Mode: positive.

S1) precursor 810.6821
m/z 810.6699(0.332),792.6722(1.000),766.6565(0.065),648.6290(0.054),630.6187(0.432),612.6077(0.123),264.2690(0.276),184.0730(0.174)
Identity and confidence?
A weak lead: HexCer 42:2;O2, C48H91NO8, [M+H]+. tR 8.0 min.
Peaks:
- 184.0730 C9H12O4+•
- 264.2690 C18H34N+
- 612.6077 C42H78NO+
- 630.6187 C42H80NO2+
- 648.6290 C42H82NO3+
- 766.6565 C46H88NO7+ (loss of C2H4O)
- 792.6722 C48H90NO7+ (loss of H2O)

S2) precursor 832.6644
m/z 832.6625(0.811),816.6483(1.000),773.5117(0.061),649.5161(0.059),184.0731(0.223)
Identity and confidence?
A weak lead: HexCer 42:2;O2, C48H91NO8, [M+Na]+. This ion alone may not settle the call. tR 8.0 min.
Peaks:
- 816.6483 C48H89NaO8+•
- 832.6625 C48H91NNaO8+ (precursor)

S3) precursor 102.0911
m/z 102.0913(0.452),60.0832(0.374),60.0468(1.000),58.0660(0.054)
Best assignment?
Ion formula probably C5H12NO+. tR 8.1 min.

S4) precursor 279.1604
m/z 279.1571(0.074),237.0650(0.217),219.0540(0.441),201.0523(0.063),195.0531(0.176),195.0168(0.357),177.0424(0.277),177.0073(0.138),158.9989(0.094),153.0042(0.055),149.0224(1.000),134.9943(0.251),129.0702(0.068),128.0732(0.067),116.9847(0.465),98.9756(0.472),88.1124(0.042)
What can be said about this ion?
Ion C16H23O4+, likely [M+H]+ of C16H22O4; structure open. Some main peaks are unassigned, so the spectrum may be mixed. tR 8.1 min.

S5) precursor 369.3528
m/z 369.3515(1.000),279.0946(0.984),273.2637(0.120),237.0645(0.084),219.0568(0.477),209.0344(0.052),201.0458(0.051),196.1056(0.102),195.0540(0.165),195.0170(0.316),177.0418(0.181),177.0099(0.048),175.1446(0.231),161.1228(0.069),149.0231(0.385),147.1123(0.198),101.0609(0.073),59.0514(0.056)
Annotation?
Composition C27H45+; not identified further. This scan alone may not settle the call. Some main peaks are unassigned, so the spectrum may be mixed. tR 8.1 min.

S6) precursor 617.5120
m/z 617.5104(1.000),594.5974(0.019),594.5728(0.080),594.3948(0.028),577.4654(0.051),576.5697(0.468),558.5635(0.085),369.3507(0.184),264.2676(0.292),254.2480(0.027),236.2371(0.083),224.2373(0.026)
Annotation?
Ion formula probably C37H70NaO5+. tR 8.1 min.

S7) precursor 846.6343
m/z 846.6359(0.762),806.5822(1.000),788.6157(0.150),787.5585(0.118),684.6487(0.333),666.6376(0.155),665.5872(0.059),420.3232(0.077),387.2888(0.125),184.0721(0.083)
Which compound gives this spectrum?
Ion formula probably C48H90NNaO7P+. This scan alone may not settle the call. tR 8.1 min.

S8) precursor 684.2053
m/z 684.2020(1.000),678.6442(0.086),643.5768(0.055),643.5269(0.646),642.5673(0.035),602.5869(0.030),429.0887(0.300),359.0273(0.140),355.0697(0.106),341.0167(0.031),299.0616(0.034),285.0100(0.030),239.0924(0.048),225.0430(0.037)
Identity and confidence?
Likely siloxane background ion. tR 8.1 min.

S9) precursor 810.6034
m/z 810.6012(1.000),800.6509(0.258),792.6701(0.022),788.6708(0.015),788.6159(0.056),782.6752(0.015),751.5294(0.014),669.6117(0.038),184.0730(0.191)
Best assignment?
Composition C44H86NNaO8P+; not identified further. This ion alone may not settle the call. tR 8.1 min.

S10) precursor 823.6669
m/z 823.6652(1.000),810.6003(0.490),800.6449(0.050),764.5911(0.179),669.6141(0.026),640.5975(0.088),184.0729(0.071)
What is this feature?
Composition C46H93N2NaO6P+; not identified further. tR 8.1 min.

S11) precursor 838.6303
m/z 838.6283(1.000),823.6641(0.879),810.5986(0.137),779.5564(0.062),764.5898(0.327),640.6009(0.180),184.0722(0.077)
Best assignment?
Ion formula probably C46H90NNaO8P+. This scan alone may not settle the call. tR 8.1 min.

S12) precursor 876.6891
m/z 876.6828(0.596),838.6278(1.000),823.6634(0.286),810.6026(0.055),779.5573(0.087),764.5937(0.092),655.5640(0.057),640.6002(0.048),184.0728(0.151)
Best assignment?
Ion formula probably C52H95NO7P+. This scan alone may not settle the call. tR 8.1 min.

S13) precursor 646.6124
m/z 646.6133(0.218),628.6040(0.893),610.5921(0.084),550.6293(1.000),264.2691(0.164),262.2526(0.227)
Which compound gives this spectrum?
Composition C42H80NO3+; not identified further. Likely class: Sphingolipids. tR 8.1 min.
Peaks:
- 262.2526 C18H32N+
- 264.2691 C18H34N+
- 610.5921 C42H76NO+ (loss of 2 H2O)
- 628.6040 C42H78NO2+ (loss of H2O)
- 646.6133 C42H80NO3+ (precursor)

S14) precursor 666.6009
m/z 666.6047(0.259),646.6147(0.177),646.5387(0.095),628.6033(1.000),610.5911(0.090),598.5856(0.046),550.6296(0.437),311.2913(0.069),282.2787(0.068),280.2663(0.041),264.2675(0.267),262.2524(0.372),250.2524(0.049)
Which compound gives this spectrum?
Ion formula probably C41H80NO5+. tR 8.2 min.

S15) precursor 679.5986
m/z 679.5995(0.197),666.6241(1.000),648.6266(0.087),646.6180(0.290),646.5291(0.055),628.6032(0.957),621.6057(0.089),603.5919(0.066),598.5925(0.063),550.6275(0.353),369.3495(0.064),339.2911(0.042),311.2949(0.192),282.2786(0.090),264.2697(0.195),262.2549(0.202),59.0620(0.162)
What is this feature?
Likely inorganic or metal-containing ion. tR 8.2 min.

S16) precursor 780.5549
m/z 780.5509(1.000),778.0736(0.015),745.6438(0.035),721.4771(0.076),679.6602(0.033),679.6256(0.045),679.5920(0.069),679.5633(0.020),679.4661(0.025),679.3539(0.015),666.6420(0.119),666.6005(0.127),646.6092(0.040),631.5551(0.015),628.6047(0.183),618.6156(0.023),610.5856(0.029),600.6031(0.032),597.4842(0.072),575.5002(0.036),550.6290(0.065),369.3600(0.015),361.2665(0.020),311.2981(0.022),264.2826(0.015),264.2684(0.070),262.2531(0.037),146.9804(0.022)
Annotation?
Ion formula probably C42H80NNaO8P+. tR 8.2 min.
Peaks:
- 262.2531 C18H32N+
- 264.2684 C18H34N+
- 610.5856 C40H77NNaO+
- 618.6156 C41H80NO2+
- 628.6047 C40H79NNaO2+
- 666.6005 C41H80NO5+
- 721.4771 C39H71NaO8P+ (loss of C3H9N)
- 780.5509 C42H80NNaO8P+ (precursor)

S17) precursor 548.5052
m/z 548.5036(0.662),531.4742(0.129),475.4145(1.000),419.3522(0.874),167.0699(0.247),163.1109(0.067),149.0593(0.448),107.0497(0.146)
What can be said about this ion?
[M+NH4]+ of C35H62O3; probably Irganox 1076, CCCCCCCCCCCCCCCCCCOC(=O)CCc1cc(C(C)(C)C)c(O)c(C(C)(C)C)c1 or a near isomer. Likely class: Fatty Acyls. tR 8.2 min.
Ranked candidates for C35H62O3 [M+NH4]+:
- 77% Irganox 1076, CCCCCCCCCCCCCCCCCCOC(=O)CCc1cc(C(C)(C)C)c(O)c(C(C)(C)C)c1
- 3% octadecyl 3-(2,3-ditert-butyl-4-hydroxyphenyl)propanoate, CCCCCCCCCCCCCCCCCCOC(=O)CCc1ccc(O)c(C(C)(C)C)c1C(C)(C)C
- 20% other
Peaks:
- 107.0497 C7H7O+
- 149.0593 C9H9O2+
- 163.1109 C11H15O+
- 167.0699 C9H11O3+
- 419.3522 C27H47O3+
- 475.4145 C31H55O3+ (loss of C4H11N)
- 531.4742 C35H63O3+ (loss of NH3)
- 548.5036 C35H66NO3+ (precursor)

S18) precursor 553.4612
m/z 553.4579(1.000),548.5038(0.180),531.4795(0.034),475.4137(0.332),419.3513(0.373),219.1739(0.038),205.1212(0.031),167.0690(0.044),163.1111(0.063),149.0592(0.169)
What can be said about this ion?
[M+Na]+ of C35H62O3; probably Irganox 1076, CCCCCCCCCCCCCCCCCCOC(=O)CCc1cc(C(C)(C)C)c(O)c(C(C)(C)C)c1 or a near isomer. Likely class: Fatty Acyls. This ion alone may not settle the call. tR 8.2 min.
Peaks:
- 149.0592 C9H9O2+
- 163.1111 C11H15O+
- 219.1739 C15H23O+
- 553.4579 C35H62NaO3+ (precursor)

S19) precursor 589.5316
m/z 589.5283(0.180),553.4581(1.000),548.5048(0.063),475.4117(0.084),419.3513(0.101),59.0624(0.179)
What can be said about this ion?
Composition C37H69N2O3+; not identified further. This ion alone may not settle the call. Some main peaks are unassigned, so the spectrum may be mixed. tR 8.2 min.

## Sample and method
Organism or sample type: Mus musculus
Time: 10 months
Material: plasma
Treatment: maternal control diet plus BPA
Title: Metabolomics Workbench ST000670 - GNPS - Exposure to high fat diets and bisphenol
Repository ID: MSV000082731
